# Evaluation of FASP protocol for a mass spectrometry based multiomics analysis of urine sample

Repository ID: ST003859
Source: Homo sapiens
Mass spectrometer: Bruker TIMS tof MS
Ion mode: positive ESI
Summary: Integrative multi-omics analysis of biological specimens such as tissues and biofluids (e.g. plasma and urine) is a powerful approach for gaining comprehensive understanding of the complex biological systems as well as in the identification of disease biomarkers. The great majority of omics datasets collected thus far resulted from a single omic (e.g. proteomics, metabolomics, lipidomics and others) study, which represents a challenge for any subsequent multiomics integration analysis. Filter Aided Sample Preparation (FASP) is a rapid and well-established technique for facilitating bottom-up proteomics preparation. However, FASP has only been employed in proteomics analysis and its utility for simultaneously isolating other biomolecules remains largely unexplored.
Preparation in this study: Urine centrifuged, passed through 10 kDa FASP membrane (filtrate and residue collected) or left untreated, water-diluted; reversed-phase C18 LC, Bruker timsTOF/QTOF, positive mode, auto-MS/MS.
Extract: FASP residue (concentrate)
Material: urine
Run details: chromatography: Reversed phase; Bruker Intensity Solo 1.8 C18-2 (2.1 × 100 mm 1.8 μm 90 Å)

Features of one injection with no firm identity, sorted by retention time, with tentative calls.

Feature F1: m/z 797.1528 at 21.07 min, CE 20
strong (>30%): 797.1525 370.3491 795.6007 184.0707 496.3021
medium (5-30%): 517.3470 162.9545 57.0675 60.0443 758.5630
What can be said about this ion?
By mass alone: 60.0443 C2H6NO+. The spectrum may be mixed.

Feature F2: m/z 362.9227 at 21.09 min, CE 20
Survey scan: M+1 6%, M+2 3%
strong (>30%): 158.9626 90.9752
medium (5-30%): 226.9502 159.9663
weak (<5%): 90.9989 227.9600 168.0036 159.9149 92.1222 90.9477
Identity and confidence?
Likely salt cluster ion: C5H5O10Na6+. Estimated probability 0.94.

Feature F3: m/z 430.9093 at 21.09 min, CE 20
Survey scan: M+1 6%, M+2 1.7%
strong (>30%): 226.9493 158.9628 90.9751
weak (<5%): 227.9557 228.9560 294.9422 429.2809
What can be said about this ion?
Reads as inorganic or metal-containing ion. Estimated probability 0.80.

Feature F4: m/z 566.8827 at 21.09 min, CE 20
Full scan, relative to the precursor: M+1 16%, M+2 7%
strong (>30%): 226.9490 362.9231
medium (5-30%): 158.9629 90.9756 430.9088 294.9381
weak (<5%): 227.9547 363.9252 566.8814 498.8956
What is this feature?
Reads as inorganic or metal-containing ion. Estimated probability 0.80.

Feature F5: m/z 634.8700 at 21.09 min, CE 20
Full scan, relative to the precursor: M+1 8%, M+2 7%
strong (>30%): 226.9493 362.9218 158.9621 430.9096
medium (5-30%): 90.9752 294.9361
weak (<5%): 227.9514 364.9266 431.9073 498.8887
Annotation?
Reads as inorganic or metal-containing ion. Estimated probability 0.80.

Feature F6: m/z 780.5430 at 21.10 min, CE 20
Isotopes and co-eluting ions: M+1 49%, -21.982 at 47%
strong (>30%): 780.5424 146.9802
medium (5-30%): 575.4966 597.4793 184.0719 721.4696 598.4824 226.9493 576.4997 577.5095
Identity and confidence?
Tentatively the lipid PC 34:2 (C42H80NO8P, [M+Na]+). Estimated probability 0.65.
Assigned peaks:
780.5424 C42H80NNaO8P+ (precursor)
575.4966 C35H68NaO4+
146.9802 C2H5NaO4P+

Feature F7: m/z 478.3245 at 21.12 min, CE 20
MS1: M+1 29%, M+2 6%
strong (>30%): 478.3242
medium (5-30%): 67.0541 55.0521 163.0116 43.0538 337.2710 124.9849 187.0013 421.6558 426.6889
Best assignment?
Tentative composition C24H49NO6P+. This spectrum alone may not be enough to confirm it.

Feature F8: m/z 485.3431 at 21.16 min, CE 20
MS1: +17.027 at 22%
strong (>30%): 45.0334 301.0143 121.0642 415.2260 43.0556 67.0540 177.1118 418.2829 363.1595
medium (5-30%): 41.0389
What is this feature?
By mass alone: 121.0642 C8H9O+, 67.0540 C5H7+, 45.0334 C2H5O+.

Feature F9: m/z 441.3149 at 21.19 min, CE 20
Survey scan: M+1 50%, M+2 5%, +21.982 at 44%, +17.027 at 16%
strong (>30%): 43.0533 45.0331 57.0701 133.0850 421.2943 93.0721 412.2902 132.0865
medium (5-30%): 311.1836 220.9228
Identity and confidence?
By mass alone: 133.0850 C6H13O3+, 45.0331 C2H5O+.

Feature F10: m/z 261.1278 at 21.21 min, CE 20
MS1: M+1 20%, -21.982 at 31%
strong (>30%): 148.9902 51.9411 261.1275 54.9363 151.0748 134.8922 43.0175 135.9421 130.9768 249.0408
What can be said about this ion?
Tentative composition C10H22NaO6+. Another ion of the same compound would help confirm this. Much of the strong signal is not assigned to this ion.

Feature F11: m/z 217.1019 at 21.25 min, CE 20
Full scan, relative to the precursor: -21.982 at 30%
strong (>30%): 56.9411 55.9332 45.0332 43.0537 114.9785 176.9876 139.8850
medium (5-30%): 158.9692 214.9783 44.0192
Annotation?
Reads as inorganic or metal-containing ion. A better scan would help confirm this. Estimated probability 0.78.

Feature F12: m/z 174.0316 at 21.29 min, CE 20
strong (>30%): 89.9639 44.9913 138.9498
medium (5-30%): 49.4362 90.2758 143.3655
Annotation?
[M+H]+ of C5H7N3O2S; best candidate, uncertain: Tiazotic acid, Cc1nc(SCC(=O)O)n[nH]1. Much of the strong signal is not assigned to this ion.

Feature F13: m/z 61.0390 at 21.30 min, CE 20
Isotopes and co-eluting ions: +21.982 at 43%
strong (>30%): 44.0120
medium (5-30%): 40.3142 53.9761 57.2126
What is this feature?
Tentative composition CH5N2O+. Estimated probability 0.63.
Assigned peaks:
44.0120 CH2NO+
Possible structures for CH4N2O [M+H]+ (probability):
Urea, NC(N)=O: 0.10
Formylhydrazine, NNC=O: 0.04
something else: 0.86

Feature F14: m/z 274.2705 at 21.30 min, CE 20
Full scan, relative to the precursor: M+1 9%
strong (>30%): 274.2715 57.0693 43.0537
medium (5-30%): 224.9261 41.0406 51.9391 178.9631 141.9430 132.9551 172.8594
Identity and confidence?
Tentative composition C16H36NO2+. A better scan would help confirm this. Much of the strong signal is not assigned to this ion.

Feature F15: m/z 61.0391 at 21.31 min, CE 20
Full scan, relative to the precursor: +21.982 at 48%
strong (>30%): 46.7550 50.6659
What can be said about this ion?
Tentative composition CH5N2O+. A better scan would help confirm this. Much of the strong signal is not assigned to this ion.

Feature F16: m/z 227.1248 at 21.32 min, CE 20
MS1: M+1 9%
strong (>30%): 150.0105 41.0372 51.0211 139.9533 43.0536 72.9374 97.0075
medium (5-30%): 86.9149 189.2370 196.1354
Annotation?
Tentative composition C12H19O4+. A better scan would help confirm this. Much of the strong signal is not assigned to this ion.

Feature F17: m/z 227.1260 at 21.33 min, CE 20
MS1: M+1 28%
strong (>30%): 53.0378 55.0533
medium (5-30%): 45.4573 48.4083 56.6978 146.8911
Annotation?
Tentative composition C12H19O4+. Estimated probability 0.85.
Assigned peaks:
55.0533 C4H7+
53.0378 C4H5+

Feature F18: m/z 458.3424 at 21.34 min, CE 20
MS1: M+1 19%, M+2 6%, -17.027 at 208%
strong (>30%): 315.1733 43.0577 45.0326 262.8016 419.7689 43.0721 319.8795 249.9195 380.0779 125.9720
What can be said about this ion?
No confident match or formula.

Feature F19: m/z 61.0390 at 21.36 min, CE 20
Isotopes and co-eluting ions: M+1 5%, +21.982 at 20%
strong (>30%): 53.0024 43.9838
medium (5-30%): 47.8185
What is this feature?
Tentative composition CH5N2O+. A better scan would help confirm this. Much of the strong signal is not assigned to this ion.

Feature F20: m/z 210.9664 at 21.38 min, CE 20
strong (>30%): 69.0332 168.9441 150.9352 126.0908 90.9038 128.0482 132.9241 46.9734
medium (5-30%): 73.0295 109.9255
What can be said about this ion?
No confident match or formula.

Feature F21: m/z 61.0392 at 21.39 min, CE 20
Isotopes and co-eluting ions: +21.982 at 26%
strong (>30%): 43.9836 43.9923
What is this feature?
Tentative composition CH5N2O+. A better scan would help confirm this. Much of the strong signal is not assigned to this ion.

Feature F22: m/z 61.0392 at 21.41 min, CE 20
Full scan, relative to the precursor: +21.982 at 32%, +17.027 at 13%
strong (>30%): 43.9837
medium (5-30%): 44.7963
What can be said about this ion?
Tentative composition CH5N2O+. A better scan would help confirm this. Much of the strong signal is not assigned to this ion.

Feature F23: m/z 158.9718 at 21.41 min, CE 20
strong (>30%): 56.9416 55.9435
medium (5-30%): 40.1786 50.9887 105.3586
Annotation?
Reads as inorganic or metal-containing ion. A better scan would help confirm this. Estimated probability 0.78.

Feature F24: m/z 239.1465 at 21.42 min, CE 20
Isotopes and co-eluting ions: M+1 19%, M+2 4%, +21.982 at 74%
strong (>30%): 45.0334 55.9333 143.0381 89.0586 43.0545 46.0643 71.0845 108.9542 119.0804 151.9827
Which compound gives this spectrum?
The ion is C10H23O6+. A better scan would help confirm this. Much of the strong signal is not assigned to this ion.

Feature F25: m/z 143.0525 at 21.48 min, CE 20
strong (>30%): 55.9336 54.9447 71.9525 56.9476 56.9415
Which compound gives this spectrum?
Tentative composition C2H8N4NaO2+. Another ion of the same compound would help confirm this. Much of the strong signal is not assigned to this ion.

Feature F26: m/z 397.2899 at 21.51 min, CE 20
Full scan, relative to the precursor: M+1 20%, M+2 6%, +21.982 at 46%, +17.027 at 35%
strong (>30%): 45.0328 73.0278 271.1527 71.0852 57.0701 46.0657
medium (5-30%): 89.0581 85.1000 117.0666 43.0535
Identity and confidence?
Tentative composition C23H41O5+. A better scan would help confirm this. Estimated probability 0.79.
Assigned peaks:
271.1527 C14H23O5+
85.1000 C6H13+
73.0278 C3H5O2+
71.0852 C5H11+
57.0701 C4H9+
45.0328 C2H5O+
43.0535 C3H7+
Possible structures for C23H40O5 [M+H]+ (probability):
nonoxynol 4, CCCCCCCCCc1ccc(OCCOCCOCCOCCO)cc1: 0.11
CC(C)CCCCCCc1ccc(OCCOCCOCCOCCO)cc1: 0.04
something else: 0.85

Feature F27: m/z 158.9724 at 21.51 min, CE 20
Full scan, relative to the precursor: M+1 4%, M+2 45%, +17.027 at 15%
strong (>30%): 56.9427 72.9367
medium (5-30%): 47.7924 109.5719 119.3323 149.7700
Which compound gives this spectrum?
Reads as inorganic or metal-containing ion. Estimated probability 0.80.

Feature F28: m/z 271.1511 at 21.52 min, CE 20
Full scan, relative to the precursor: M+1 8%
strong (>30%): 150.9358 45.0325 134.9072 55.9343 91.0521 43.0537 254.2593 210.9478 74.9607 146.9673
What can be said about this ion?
By mass alone: 43.0537 C3H7+.

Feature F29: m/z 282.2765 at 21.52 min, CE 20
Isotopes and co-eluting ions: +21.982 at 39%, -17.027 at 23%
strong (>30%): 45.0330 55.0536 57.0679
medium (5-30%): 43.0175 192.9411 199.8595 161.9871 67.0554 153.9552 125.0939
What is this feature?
The ion is C18H36NO+.

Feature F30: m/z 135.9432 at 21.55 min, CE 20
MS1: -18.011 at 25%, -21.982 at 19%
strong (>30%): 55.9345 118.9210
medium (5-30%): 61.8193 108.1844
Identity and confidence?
Reads as inorganic or metal-containing ion. A better scan would help confirm this. Estimated probability 0.66.
